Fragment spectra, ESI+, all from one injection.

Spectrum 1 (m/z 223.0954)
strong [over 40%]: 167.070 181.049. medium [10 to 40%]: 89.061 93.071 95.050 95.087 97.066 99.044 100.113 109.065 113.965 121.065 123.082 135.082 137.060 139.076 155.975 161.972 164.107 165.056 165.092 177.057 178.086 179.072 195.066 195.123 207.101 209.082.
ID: Precursor loses C3H6 to 181.049. Main product ions: 181.049 C9H9O4+, 167.070 C9H11O3+. Best ion formula, uncertain: C12H15O4+. Elutes at 39 s.

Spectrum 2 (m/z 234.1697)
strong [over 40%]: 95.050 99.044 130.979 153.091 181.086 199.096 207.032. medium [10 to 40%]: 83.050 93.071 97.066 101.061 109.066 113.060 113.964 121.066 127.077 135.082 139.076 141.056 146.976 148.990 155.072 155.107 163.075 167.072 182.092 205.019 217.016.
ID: C11H24NO4+; most likely C11H20O4 as [M+NH4]+. No structure assigned. Some main peaks are unassigned, so the spectrum may be mixed. Elutes at 42 s.

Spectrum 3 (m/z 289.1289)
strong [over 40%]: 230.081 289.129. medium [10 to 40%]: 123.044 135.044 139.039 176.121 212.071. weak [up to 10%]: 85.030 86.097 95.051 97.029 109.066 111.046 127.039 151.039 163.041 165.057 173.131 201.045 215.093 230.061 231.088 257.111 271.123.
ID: C14H17N4O3+; most likely C14H16N4O3 as [M+H]+. No structure assigned. Confidence 0.76. Elutes at 38 s.

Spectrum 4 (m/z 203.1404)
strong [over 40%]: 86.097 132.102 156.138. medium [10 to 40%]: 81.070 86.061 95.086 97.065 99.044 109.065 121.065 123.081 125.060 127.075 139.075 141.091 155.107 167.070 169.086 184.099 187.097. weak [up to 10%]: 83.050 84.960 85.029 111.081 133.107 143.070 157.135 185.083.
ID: By mass alone: 156.138 C9H18NO+, 132.102 C6H14NO2+, 109.065 C7H9O+, 99.044 C5H7O2+, 86.097 C5H12N+. Possible markers: 86.097 (leucine or isoleucine immonium). Elutes at 42 s.

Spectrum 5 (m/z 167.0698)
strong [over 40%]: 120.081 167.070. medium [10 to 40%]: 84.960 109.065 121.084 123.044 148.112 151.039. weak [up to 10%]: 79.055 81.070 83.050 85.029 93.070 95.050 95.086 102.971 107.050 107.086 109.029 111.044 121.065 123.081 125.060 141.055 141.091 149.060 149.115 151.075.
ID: Precursor loses C2H2O to 125.060. By mass alone: 123.044 C7H7O2+, 109.065 C7H9O+, 107.086 C8H11+, 95.050 C6H7O+, 83.050 C5H7O+. Elutes at 39 s.

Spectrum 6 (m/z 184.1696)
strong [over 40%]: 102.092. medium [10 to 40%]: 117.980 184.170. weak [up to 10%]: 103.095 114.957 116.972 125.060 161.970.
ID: C11H22NO+; most likely C11H21NO as [M+H]+. No structure assigned. Confidence 0.75. Elutes at 40 s.

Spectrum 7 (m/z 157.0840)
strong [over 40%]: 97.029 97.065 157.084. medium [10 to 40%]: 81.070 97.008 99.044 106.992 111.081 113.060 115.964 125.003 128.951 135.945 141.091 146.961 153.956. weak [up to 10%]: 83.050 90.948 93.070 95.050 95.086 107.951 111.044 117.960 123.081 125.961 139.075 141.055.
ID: Best ion formula, uncertain: C6H14NaO3+. This spectrum alone may not be enough to confirm it. Some main peaks are unassigned, so the spectrum may be mixed. Elutes at 41 s.

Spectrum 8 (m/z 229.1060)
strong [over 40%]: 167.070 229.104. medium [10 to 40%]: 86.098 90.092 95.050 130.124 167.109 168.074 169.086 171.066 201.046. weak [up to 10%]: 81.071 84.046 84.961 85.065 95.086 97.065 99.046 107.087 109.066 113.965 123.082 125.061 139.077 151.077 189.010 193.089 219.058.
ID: Precursor loses C2H4O2 to 169.086. By mass alone: 171.066 C8H11O4+, 97.065 C6H9O+, 95.086 C7H11+, 95.050 C6H7O+, 90.092 C4H12NO+. Elutes at 43 s.

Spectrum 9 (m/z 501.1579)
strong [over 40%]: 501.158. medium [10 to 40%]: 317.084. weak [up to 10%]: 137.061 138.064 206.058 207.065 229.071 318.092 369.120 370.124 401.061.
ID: [M+Na]+ of C20H30O13; a weak lead is COc1cc(OC)c(OC2OC(COC3OCC(O)(CO)C3O)C(O)C(O)C2O)c(OC)c1 or something close to it. Likely class: Organooxygen compounds. Confidence 0.51. Elutes at 42 s.

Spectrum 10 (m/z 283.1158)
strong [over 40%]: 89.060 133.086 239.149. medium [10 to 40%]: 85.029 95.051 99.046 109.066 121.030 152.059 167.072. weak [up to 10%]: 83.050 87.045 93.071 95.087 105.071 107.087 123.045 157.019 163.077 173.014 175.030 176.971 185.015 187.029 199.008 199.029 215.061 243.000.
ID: By mass alone: 89.060 C4H9O2+. Possible markers: 89.060 (polyethylene glycol unit). Elutes at 44 s.

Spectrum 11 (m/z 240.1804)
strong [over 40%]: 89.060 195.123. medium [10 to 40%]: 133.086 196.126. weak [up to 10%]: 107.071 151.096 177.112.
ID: Precursor loses C2H7N to 195.123. Fragments: 195.123 C8H19O5+, 177.112 C8H17O4+, 151.096 C6H15O4+, 107.071 C4H11O3+, 89.060 C4H9O2+. Likely 3,6,9,12-Tetraoxatetradecan-1-ol, CCOCCOCCOCCOCCO (C10H22O5, [M+NH4]+). Confidence 0.73. Elutes at 39 s.
Possible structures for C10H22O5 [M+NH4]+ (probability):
3,6,9,12-Tetraoxatetradecan-1-ol, CCOCCOCCOCCOCCO (73%)
something else (27%)

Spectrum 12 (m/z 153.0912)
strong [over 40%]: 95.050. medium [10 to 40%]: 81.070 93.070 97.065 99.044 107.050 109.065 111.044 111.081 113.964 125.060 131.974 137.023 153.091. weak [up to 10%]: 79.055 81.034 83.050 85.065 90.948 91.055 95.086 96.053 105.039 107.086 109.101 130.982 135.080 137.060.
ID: Precursor loses C2H4 to 125.060, C2H2O to 111.081, C3H6 to 111.044, C2H4O2 to 93.070. C9H13O2+; most likely C9H12O2 as [M+H]+. No structure assigned. Confidence 0.70. Elutes at 40 s.

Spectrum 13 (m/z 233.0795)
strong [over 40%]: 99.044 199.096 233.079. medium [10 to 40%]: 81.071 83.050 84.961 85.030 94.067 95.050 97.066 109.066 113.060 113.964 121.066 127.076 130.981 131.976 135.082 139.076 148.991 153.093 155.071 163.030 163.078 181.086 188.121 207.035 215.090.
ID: By mass alone: 155.071 C8H11O3+, 127.076 C7H11O2+, 113.060 C6H9O2+, 99.044 C5H7O2+, 95.050 C6H7O+. Elutes at 37 s.

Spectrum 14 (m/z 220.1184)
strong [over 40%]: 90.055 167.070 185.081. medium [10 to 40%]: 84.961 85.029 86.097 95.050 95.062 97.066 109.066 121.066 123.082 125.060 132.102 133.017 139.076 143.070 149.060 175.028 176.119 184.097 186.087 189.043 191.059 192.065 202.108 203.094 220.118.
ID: Precursor loses H2O to 202.108, H2O + NH3 to 185.081, 2 H2O to 184.097. Best ion formula, uncertain: C9H18NO5+. Confidence 0.87. Elutes at 41 s.

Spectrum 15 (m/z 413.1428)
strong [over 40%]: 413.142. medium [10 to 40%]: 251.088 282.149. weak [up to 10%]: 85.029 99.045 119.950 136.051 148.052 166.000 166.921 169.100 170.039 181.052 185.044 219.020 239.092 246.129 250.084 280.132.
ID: C17H26NaO10+; most likely C17H26O10 as [M+Na]+. No structure assigned. A better scan would help confirm this. Confidence 0.86. Elutes at 40 s.
Possible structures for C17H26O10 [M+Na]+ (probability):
COc1cc(CC(O)CO)cc(OC)c1OC1OC(CO)C(O)C(O)C1O (39%)
something else (61%)

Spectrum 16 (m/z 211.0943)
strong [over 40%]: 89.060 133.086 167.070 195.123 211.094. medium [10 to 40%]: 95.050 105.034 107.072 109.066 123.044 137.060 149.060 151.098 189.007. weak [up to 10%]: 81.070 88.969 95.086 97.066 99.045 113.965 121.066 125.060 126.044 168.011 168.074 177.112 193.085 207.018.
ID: Best ion formula, uncertain: C9H16NaO4+. This ion alone may not settle the call. Elutes at 37 s.

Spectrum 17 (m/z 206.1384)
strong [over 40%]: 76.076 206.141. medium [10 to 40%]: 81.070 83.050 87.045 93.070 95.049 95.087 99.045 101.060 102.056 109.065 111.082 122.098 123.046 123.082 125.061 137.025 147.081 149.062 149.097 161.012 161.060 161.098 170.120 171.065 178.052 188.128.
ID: Precursor loses H2O to 188.128. By mass alone: 102.056 C4H8NO2+, 101.060 C5H9O2+, 76.076 C3H10NO+. Candidate ion formulas, none certain: C9H20NO4+ (score 0.87, explains 46%). Elutes at 42 s.

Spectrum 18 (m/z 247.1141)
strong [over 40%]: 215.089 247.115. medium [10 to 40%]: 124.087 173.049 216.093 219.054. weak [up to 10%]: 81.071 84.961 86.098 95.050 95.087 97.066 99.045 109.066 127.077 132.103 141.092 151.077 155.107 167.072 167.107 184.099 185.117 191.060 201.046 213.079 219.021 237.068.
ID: Precursor loses CH4O to 215.089. Elutes at 41 s.

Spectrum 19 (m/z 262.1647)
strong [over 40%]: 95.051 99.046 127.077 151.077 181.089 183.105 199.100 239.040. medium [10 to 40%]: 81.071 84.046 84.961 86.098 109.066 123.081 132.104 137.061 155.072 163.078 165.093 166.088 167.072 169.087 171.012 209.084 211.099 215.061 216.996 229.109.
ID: Best ion formula, uncertain: C12H24NO5+. A better scan would help confirm this. Elutes at 46 s.

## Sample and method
Species named by the depositors: Bike
Mass spectrometer: Q Exactive
Study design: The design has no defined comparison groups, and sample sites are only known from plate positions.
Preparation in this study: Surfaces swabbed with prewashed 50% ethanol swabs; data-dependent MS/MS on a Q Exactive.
Setting: bike and helmet surfaces
Material: swab of bike, helmet or lock surface
Extract: 50% ethanol swab
Title: Wide MS Course Human Habitat Group 1
Repository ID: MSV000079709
